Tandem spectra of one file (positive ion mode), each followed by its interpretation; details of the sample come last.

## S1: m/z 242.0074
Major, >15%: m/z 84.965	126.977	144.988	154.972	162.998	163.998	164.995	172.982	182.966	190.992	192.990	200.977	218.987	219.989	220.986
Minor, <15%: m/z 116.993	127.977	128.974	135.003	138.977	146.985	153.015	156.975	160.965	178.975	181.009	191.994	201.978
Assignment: Likely inorganic or metal-containing ion. Elutes at 20 s.

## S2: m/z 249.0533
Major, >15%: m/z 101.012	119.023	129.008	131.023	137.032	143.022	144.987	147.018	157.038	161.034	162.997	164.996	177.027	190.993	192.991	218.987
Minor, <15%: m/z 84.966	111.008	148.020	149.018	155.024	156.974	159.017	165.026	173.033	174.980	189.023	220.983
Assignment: Probably not a sample metabolite as such: calcium adduct ion, CaC11H14N2Cl+. Elutes at 21 s.

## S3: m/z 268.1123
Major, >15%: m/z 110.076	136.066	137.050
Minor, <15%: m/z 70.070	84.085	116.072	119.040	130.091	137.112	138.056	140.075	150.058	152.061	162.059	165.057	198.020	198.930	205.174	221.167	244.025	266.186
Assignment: Tentative formulas, best first: C12H18N3O2S+ (score 0.13, explains 51%). Elutes at 42 s.

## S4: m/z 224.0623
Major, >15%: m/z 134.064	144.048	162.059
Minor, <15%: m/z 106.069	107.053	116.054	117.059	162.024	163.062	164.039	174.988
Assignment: No annotation. Elutes at 55 s.

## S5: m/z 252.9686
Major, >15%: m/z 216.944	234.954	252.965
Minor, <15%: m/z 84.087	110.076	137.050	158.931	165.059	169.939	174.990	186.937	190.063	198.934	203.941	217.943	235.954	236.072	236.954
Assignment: Likely inorganic or metal-containing ion. Elutes at 78 s.

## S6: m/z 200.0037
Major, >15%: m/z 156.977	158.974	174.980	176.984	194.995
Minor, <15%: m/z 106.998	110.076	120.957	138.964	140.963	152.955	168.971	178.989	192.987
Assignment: Likely inorganic or metal-containing ion. Elutes at 87 s.

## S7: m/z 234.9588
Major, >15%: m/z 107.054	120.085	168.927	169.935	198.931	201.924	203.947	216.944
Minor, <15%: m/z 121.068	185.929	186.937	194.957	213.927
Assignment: Likely inorganic or metal-containing ion. Elutes at 112 s.

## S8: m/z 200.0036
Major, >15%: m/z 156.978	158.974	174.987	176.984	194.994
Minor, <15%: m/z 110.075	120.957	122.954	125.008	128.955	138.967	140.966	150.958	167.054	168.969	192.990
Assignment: Likely inorganic or metal-containing ion. Elutes at 116 s.

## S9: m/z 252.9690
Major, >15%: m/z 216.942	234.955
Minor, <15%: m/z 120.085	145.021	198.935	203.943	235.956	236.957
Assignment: Likely inorganic or metal-containing ion. Elutes at 117 s.

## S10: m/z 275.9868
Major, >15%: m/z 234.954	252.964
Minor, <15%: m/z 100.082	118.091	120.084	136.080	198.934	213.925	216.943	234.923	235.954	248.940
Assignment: Likely inorganic or metal-containing ion. Elutes at 133 s.

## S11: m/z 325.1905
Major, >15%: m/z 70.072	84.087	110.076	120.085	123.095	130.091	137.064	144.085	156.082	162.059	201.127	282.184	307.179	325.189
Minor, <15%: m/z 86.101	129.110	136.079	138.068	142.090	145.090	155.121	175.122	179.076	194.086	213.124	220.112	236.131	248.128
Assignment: Precursor loses H2O to 307.179, HNCO to 282.184. Elutes at 167 s.

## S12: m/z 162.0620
Major, >15%: m/z 89.044 [C4H9S+ (loss of C2H3NO2)]	107.054 [C4H11OS+ (loss of C2HNO)]	116.054 [C5H10NS+ (loss of CH2O2)]	134.064 [C5H12NOS+ (loss of CO)]	144.049 [C6H10NOS+ (loss of H2O)]	162.059 [precursor]
Minor, <15%: m/z 77.044	79.060	90.047	91.059 [C4H11S+ (loss of C2HNO2)]	105.050	106.069 [C4H12NS+ (loss of C2O2)]	117.060	119.024	128.029	133.057	145.054	146.064
Assignment: Likely formula C6H11NO2S ([M+H]+, ion C6H12NO2S+). Elutes at 170 s.

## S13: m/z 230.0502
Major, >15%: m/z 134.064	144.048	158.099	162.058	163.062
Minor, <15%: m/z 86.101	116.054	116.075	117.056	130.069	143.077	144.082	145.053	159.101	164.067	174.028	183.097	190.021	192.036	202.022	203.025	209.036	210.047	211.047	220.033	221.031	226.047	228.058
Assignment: Precursor loses C3H2O3 to 144.048. Elutes at 171 s.

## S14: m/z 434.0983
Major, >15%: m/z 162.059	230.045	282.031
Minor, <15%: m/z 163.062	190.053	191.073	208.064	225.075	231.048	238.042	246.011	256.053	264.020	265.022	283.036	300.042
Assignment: Tentative formulas, best first: C15H21N3O10P+ (score 0.31, explains 100%). Elutes at 175 s.

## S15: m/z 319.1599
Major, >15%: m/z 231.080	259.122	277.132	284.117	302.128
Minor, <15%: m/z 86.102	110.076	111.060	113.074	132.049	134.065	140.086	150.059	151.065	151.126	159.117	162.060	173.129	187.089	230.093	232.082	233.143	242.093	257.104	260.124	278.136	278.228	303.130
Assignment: Likely metal adduct ion. Elutes at 180 s.

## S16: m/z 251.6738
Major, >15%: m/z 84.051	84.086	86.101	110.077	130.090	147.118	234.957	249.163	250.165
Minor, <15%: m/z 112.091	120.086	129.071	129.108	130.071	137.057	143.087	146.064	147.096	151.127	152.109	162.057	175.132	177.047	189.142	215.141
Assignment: No annotation. Elutes at 180 s.

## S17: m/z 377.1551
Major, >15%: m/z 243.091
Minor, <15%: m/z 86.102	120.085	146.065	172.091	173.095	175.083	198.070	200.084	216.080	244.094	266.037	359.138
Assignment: Tentative formulas, best first: C19H25N2O4S+ (score 0.34, explains 76%). Elutes at 195 s.

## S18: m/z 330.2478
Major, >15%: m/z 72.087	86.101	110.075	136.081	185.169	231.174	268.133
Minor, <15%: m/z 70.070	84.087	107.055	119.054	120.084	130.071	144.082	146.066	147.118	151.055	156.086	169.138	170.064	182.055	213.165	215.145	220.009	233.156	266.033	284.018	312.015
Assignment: No annotation. Elutes at 197 s.

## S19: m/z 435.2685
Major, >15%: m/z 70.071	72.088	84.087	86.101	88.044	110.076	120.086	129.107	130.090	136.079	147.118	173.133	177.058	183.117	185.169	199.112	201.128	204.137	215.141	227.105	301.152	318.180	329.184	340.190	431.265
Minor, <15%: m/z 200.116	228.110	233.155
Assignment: No confident match or formula. Elutes at 200 s.

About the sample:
Source: Mus musculus
Mass spectrometer: impact
This injection: latitude and longitude as deposited: 32.84 N, 117.26 W; time: day 35 post-infection; extract: 50% methanol; method: LC-MS C18 positive ESI, maXis Impact; treatment: uninfected control; infection phase: post; health: healthy; material: feces
